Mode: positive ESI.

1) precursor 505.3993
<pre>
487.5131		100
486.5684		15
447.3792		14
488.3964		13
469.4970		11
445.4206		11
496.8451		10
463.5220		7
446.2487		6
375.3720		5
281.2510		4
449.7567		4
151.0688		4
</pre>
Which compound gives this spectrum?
Ion formula probably C30H53N2O4+. This scan alone may not settle the call. Some main peaks are unassigned, so the spectrum may be mixed. Elutes at 4152 s.

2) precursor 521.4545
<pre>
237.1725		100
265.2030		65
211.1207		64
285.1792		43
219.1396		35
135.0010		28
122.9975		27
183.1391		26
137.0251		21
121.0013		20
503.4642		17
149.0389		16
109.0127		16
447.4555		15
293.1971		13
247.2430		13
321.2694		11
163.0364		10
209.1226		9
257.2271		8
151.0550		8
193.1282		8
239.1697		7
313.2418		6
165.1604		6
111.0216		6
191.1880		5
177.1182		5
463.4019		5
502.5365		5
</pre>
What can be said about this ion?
Ion formula probably C33H61O4+. This scan alone may not settle the call. Some main peaks are unassigned, so the spectrum may be mixed. Elutes at 4177 s.

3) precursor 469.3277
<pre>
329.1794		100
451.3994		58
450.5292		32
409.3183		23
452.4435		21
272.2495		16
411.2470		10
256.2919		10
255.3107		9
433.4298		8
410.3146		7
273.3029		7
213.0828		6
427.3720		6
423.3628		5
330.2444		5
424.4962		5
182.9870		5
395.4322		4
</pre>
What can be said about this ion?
Ion formula probably C28H46NaO4+. Another ion of the same compound would help confirm this. Elutes at 4143 s.

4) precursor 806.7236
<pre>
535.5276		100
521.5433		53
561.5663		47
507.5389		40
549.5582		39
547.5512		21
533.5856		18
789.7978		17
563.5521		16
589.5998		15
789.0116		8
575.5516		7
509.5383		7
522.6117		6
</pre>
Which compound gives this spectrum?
Ion formula probably C50H96NO6+. This scan alone may not settle the call. Elutes at 4154 s.

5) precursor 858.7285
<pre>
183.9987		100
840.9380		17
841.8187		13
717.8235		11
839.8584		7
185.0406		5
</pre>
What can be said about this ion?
Ion formula probably C50H101NO7P+. Another ion of the same compound would help confirm this. Elutes at 4145 s.

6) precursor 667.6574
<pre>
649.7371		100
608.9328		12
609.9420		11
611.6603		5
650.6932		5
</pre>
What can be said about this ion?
Likely inorganic or metal-containing ion. Elutes at 4161 s.

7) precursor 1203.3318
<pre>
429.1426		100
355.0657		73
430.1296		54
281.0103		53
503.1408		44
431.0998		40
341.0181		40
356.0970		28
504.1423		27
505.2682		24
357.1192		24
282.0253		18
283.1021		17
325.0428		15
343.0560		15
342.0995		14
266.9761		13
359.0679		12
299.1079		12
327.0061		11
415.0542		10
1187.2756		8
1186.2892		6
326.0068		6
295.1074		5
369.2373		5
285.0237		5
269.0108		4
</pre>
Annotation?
Likely siloxane background ion. This scan alone may not settle the call. Elutes at 4169 s.

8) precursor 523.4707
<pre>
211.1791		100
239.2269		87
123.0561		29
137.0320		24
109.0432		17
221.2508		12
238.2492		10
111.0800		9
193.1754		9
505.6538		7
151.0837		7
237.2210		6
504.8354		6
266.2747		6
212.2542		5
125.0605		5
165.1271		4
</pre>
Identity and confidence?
Composition C33H63O4+; not identified further. This scan alone may not settle the call. Elutes at 4173 s.

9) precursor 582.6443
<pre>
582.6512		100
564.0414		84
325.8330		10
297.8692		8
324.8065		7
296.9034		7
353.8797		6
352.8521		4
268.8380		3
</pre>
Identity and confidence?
Likely inorganic or metal-containing ion. Elutes at 4155 s.

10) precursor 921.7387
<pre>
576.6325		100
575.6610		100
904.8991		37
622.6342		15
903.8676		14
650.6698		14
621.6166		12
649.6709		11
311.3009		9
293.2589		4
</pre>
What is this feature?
Ion formula probably C54H102N2O7P+. Another ion of the same compound would help confirm this. Elutes at 4161 s.

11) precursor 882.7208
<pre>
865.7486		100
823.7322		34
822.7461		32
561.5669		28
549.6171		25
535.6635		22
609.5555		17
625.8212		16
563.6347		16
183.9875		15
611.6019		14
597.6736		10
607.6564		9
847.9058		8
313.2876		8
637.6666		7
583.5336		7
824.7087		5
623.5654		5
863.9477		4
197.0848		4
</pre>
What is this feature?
Ion formula probably C52H99NO7P+. The selected precursor is its M+2 isotope peak. Elutes at 4160 s.

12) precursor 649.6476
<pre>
95.0854		100 "C7H11+"
109.1012		68 "C8H13+"
97.1011		47 "C7H13+"
295.2999		43 "C20H39O+"
323.3311		43 "C22H43O+"
123.1169		36 "C9H15+"
297.2790		25 "C19H37O2+"
239.2374		22 "C16H31O+"
111.1168		18 "C8H15+"
257.2481		17 "C16H33O2+"
137.1327		15 "C10H17+"
99.1168		11 "C7H15+"
125.1328		7 "C9H17+"
151.1486		6 "C11H19+"
113.1326		6 "C8H17+"
93.0698		5 "C7H9+"
221.2269		5 "C16H29+"
121.1012		5 "C9H13+"
267.2686		5 "C18H35O+"
356.3901		4
96.0887		4
165.1638		4 "C12H21+"
127.1483		4 "C9H19+"
</pre>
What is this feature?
Ion formula probably C43H85O3+. Another ion of the same compound would help confirm this. Elutes at 4157 s.

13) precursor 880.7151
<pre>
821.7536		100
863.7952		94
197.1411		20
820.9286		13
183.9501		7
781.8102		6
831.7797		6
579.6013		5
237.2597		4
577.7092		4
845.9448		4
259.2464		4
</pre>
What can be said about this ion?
Ion formula probably C52H99NO7P+. This scan alone may not settle the call. Elutes at 4159 s.

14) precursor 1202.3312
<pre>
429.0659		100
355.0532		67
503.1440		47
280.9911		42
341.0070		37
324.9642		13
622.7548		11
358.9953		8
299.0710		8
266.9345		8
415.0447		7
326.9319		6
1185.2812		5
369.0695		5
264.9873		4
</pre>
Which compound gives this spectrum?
Likely siloxane background ion. This scan alone may not settle the call. Elutes at 4169 s.

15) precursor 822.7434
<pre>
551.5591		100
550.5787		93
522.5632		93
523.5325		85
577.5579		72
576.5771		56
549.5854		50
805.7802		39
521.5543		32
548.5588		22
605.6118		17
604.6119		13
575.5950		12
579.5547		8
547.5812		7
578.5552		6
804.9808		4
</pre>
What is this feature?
Ion formula probably C51H98NO6+. The selected precursor is its M+2 isotope peak. Elutes at 4176 s.

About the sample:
Organism: Homo sapiens
MS platform: LTQ Orbitrap Velos
Time: 0 hours
Method: lipidomics, positive mode
Material: Calu-3 2B4 cells
Treatment: MERS-CoV delta4b mutant infection
Data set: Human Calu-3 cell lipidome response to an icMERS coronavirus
